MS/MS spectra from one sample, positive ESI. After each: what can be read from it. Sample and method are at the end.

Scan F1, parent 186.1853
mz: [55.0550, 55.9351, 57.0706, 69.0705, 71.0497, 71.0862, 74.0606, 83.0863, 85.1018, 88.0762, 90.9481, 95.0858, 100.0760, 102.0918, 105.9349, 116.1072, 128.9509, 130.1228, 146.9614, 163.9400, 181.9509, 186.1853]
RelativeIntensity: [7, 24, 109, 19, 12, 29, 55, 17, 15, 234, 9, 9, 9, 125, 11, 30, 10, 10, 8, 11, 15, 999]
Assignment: Likely undecanamide, CCCCCCCCCCC(N)=O or a close isomer (C11H23NO, [M+H]+). RT = 550 s.
Peaks:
57.0706 C4H9+ (C7H15NO lost)
69.0705 C5H9+ (C6H15NO lost)
71.0497 C4H7O+ (C7H17N lost)
71.0862 C5H11+ (C6H13NO lost)
74.0606 C3H8NO+ (C8H16 lost)
83.0863 C6H11+ (C5H13NO lost)
85.1018 C6H13+ (C5H11NO lost)
88.0762 C4H10NO+ (C7H14 lost)
102.0918 C5H12NO+ (C6H12 lost)
116.1072 C6H14NO+ (C5H10 lost)
130.1228 C7H16NO+ (C4H8 lost)
186.1853 C11H24NO+ precursor
Chance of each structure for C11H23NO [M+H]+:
undecanamide, CCCCCCCCCCC(N)=O, p=0.73
not listed, p=0.27

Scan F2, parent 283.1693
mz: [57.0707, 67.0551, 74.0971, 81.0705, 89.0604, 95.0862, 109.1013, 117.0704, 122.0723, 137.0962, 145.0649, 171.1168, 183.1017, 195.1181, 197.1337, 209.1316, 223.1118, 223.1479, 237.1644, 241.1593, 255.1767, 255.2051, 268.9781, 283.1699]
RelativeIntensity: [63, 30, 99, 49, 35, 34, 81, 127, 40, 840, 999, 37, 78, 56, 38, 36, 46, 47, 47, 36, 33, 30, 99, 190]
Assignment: Ion C19H23O2+, likely [M+H]+ of C19H22O2; structure open. RT = 552 s.
Peaks:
57.0707 C4H9+
81.0705 C6H9+
109.1013 C8H13+ (C11H10O2 lost)
117.0704 C9H9+ (C10H14O2 lost)
137.0962 C9H13O+ (C10H10O lost)
145.0649 C10H9O+ (C9H14O lost)
195.1181 C15H15+ (C4H8O2 lost)
223.1118 C16H15O+ (C3H8O lost)
223.1479 C17H19+ (C2H4O2 lost)
237.1644 C18H21+ (CH2O2 lost)
283.1699 C19H23O2+ precursor

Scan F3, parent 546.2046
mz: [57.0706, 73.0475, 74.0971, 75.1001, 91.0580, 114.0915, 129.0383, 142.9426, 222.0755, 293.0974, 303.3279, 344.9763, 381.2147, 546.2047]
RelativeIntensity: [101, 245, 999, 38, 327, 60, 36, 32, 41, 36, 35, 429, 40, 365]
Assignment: Low-mass fragments fit 114.0915 C6H12NO+, 74.0971 C4H12N+. RT = 554 s

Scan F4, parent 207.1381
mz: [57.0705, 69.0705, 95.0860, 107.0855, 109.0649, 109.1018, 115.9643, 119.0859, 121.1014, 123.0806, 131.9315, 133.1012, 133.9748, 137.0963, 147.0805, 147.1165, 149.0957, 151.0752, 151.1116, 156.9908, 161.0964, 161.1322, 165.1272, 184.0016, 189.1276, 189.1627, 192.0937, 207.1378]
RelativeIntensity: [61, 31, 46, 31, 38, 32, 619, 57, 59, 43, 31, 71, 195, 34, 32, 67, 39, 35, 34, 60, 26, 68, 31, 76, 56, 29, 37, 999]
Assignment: The ion is C13H19O2+. RT = 554 s

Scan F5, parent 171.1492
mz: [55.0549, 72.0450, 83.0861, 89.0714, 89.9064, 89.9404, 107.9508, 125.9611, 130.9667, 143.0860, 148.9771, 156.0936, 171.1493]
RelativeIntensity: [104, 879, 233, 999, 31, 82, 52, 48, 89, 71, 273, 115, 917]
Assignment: Tentatively 3-Cyclohexyl-1,1-dimethylurea, CN(C)C(=O)NC1CCCCC1 (C9H18N2O, [M+H]+). RT = 556 s.
Peaks:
55.0549 C4H7+ (C5H12N2O lost)
72.0450 C3H6NO+ (C6H13N lost)
83.0861 C6H11+ (C3H8N2O lost)
89.0714 C3H9N2O+ (C6H10 lost)
171.1493 C9H19N2O+ precursor
Chance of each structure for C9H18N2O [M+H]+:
3-Cyclohexyl-1,1-dimethylurea, CN(C)C(=O)NC1CCCCC1, p=0.55
not listed, p=0.45

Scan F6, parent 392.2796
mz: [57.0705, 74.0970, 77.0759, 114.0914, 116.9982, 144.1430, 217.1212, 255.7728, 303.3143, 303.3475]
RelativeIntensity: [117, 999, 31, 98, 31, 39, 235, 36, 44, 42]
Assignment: Ion formula probably C23H38NO4+. RT = 558 s.
Peaks:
57.0705 C4H9+
74.0970 C4H12N+
114.0914 C6H12NO+
Chance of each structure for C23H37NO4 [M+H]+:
methyl 4-[11-(butylamino)-11-oxoundecoxy]benzoate, CCCCNC(=O)CCCCCCCCCCOc1ccc(C(=O)OC)cc1, p=0.39
CCN(CC)C(=O)C1CCC2C3CCC(=O)C(C)(CCC(=O)O)C3CCC12C, p=0.15
not listed, p=0.46

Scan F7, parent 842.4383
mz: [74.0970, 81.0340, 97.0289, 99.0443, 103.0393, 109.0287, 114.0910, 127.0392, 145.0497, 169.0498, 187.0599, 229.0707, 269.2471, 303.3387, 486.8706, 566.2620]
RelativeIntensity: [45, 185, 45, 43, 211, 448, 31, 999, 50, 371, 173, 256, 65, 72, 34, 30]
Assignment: Low-mass fragments fit 169.0498 C8H9O4+, 145.0497 C6H9O4+, 127.0392 C6H7O3+, 109.0287 C6H5O2+, 103.0393 C4H7O3+, 81.0340 C5H5O+. RT = 558 s

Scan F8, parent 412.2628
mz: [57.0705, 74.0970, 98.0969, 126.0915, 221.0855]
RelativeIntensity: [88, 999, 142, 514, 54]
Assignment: Low-mass fragments fit 126.0915 C7H12NO+, 98.0969 C6H12N+, 74.0970 C4H12N+, 57.0705 C4H9+. Formula candidates: C29H34NO+ (86% of fragment height). RT = 558 s

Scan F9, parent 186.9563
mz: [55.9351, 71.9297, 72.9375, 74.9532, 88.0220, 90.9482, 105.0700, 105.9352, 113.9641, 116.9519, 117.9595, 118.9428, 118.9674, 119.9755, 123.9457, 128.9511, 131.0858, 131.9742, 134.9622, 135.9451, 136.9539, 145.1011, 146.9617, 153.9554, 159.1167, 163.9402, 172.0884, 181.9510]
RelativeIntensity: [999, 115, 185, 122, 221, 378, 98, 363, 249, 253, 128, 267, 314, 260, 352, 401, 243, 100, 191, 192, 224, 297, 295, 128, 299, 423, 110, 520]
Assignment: Likely inorganic or metal-containing ion. RT = 561 s

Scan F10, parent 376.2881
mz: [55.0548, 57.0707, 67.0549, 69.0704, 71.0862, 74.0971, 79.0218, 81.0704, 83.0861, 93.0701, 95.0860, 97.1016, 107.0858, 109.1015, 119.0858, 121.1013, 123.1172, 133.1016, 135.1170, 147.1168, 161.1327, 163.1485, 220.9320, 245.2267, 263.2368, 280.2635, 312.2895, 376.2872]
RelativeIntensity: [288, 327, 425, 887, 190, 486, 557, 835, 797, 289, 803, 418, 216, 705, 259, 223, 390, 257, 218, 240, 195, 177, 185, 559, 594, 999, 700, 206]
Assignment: Formula candidates: C20H42NO3S+ (86% of fragment height). Top candidate: [M+H]+ of C20H41NO3S. Assuming C20H42NO3S+: fragment formulas: 312.2895 C19H38NO2+, 280.2635 C18H34NO+, 263.2368 C18H31O+, 245.2267 C18H29+, 163.1485 C12H19+, 161.1327 C12H17+, 147.1168 C11H15+, 135.1170 C10H15+, 133.1016 C10H13+, 123.1172 C9H15+, 121.1013 C9H13+, 119.0858 C9H11+, 109.1015 C8H13+, 107.0858 C8H11+, 97.1016 C7H13+, 95.0860 C7H11+, 93.0701 C7H9+, 83.0861 C6H11+, 81.0704 C6H9+, 79.0218 C2H7OS+, 74.0971 C4H12N+, 71.0862 C5H11+, 69.0704 C5H9+, 67.0549 C5H7+, 57.0707 C4H9+, 55.0548 C4H7+. RT = 563 s

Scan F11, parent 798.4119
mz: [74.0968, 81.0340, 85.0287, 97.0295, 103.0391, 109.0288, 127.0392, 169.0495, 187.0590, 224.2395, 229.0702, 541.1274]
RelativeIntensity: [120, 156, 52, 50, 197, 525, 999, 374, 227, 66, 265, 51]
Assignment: Ion C36H64NO18+, likely [M+NH4]+ of C36H60O18; structure open. RT = 565 s.
Peaks:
81.0340 C5H5O+
85.0287 C4H5O2+
97.0295 C5H5O2+
103.0391 C4H7O3+
109.0288 C6H5O2+
127.0392 C6H7O3+
169.0495 C8H9O4+
Chance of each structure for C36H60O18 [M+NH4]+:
CC(=O)OCC1OC(OCCCCCCCCCCCCCCC(O)C(=O)O)C(O)C(O)C1OC1OC(CO)C(OC(C)=O)C(OC(C)=O)C1OC(C)=O, p=0.25
not listed, p=0.75

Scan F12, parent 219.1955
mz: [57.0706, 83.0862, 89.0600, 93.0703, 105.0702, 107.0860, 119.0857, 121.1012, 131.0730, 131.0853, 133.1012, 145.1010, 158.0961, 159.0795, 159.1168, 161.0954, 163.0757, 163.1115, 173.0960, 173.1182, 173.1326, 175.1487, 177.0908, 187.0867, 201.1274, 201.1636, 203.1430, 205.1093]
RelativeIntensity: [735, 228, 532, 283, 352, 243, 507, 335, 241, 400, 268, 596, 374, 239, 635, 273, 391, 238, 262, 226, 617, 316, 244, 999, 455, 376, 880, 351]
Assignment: The ion is C12H27O3+. A better scan would help confirm this. RT = 566 s

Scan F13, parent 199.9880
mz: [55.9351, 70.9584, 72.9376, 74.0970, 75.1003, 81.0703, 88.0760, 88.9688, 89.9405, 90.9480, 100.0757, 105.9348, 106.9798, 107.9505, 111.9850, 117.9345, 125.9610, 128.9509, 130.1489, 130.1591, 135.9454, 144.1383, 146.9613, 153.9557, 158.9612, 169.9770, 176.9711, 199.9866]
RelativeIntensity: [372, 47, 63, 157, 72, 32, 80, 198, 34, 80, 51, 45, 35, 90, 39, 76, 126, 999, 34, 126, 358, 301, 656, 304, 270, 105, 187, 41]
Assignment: Likely inorganic or metal-containing ion. RT = 567 s

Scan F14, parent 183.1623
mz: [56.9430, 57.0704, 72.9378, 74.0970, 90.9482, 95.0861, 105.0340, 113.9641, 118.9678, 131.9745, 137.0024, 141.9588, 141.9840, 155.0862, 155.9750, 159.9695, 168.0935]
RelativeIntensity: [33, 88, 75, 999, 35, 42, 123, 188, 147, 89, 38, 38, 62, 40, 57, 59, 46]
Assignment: Low-mass fragments fit 74.0970 C4H12N+. RT = 568 s

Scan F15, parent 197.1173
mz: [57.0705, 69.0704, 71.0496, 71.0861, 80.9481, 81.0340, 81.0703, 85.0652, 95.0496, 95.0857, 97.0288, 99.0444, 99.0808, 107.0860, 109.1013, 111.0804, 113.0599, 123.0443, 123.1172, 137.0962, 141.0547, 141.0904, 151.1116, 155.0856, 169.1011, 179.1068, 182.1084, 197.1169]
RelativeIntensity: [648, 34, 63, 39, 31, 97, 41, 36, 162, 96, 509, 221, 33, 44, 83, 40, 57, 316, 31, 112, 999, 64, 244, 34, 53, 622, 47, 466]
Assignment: Ion C11H17O3+, likely [M+H]+ of C11H16O3; structure open. RT = 570 s.
Peaks:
57.0705 C4H9+ (C7H8O3 lost)
71.0496 C4H7O+ (C7H10O2 lost)
81.0340 C5H5O+ (C6H12O2 lost)
81.0703 C6H9+ (C5H8O3 lost)
95.0496 C6H7O+ (C5H10O2 lost)
95.0857 C7H11+ (C4H6O3 lost)
97.0288 C5H5O2+ (C6H12O lost)
99.0444 C5H7O2+ (C6H10O lost)
107.0860 C8H11+ (C3H6O3 lost)
109.1013 C8H13+ (C3H4O3 lost)
113.0599 C6H9O2+ (C5H8O lost)
123.0443 C7H7O2+ (C4H10O lost)
137.0962 C9H13O+ (C2H4O2 lost)
141.0547 C7H9O3+ (C4H8 lost)
141.0904 C8H13O2+ (C3H4O lost)
151.1116 C10H15O+ (CH2O2 lost)
179.1068 C11H15O2+ (H2O lost)
197.1169 C11H17O3+ precursor

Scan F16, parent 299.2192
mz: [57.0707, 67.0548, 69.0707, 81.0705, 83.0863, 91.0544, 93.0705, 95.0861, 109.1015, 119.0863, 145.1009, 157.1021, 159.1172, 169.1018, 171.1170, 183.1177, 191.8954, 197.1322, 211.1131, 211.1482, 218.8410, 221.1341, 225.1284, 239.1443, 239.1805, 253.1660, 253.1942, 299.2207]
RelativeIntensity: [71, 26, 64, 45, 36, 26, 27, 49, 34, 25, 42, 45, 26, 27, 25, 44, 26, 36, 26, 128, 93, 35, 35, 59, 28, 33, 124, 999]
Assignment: The ion is C15H32NaO4+. This ion alone may not settle the call. RT = 573 s

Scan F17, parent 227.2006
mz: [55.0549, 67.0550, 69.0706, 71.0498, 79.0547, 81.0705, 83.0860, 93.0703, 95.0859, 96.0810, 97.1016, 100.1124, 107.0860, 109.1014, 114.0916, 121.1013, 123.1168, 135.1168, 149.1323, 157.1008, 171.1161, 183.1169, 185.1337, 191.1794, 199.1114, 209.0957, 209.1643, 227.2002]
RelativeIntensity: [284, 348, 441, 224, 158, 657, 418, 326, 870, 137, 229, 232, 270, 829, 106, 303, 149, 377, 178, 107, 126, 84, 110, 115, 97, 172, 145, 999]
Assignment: Ion C14H27O2+, likely [M+H]+ of C14H26O2; structure open. RT = 574 s.
Peaks:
55.0549 C4H7+ (C10H20O2 lost)
67.0550 C5H7+ (C9H20O2 lost)
69.0706 C5H9+ (C9H18O2 lost)
71.0498 C4H7O+ (C10H20O lost)
79.0547 C6H7+ (C8H20O2 lost)
81.0705 C6H9+ (C8H18O2 lost)
83.0860 C6H11+ (C8H16O2 lost)
93.0703 C7H9+ (C7H18O2 lost)
95.0859 C7H11+ (C7H16O2 lost)
97.1016 C7H13+ (C7H14O2 lost)
107.0860 C8H11+ (C6H16O2 lost)
109.1014 C8H13+ (C6H14O2 lost)
121.1013 C9H13+ (C5H14O2 lost)
123.1168 C9H15+ (C5H12O2 lost)
149.1323 C11H17+ (C3H10O2 lost)
191.1794 C14H23+ (2 H2O lost)
227.2002 C14H27O2+ precursor
Chance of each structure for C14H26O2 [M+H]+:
oxacyclopentadecan-8-one, O=C1CCCCCCCOCCCCCC1, p=0.06
14-hydroxytetradec-9-en-2-one, CC(=O)CCCCCCC=CCCCCO, p=0.05
tetradeca-5,9-diene-1,14-diol, OCCCCC=CCCC=CCCCCO, p=0.04
not listed, p=0.85

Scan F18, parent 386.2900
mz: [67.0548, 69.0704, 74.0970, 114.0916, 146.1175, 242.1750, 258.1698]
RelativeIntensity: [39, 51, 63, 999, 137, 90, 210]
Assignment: Ion C21H40NO5+, likely [M+H]+ of C21H39NO5; structure open. Class: Fatty Acyls. RT = 576 s.
Peaks:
69.0704 C5H9+
74.0970 C4H12N+
114.0916 C6H12NO+
146.1175 C7H16NO2+
242.1750 C13H24NO3+ (C8H16O2 lost)
258.1698 C13H24NO4+ (C8H16O lost)

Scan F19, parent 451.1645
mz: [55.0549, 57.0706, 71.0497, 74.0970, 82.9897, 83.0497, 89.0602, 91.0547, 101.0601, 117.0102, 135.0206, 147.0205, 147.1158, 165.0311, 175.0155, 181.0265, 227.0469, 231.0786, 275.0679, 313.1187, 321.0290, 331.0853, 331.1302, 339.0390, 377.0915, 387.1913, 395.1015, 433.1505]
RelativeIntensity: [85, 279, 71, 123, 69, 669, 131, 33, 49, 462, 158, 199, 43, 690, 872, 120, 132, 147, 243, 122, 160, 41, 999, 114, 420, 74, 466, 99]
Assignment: Ion formula probably C19H33O8P2+. RT = 578 s.
Peaks:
55.0549 C4H7+
57.0706 C4H9+
71.0497 C4H7O+
82.9897 H4O3P+
83.0497 C5H7O+
89.0602 C4H9O2+
101.0601 C5H9O2+
135.0206 C4H8O3P+
147.0205 C5H8O3P+
165.0311 C5H10O4P+
175.0155 C6H8O4P+
181.0265 C5H10O5P+
227.0469 C10H12O4P+
231.0786 C10H16O4P+
321.0290 C11H15O7P2+ (C8H18O lost)
377.0915 C15H23O7P2+ (C4H10O lost)

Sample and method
Source given for the study: environmental samples
Instrument: Q Exactive HF
Preparation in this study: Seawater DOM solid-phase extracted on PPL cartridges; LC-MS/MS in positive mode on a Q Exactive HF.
Run details: method: LC-MS/MS positive mode, Q Exactive HF; extract: PPL solid-phase extraction; material: seawater dissolved organic matter; setting: incubation experiment E1
Dataset: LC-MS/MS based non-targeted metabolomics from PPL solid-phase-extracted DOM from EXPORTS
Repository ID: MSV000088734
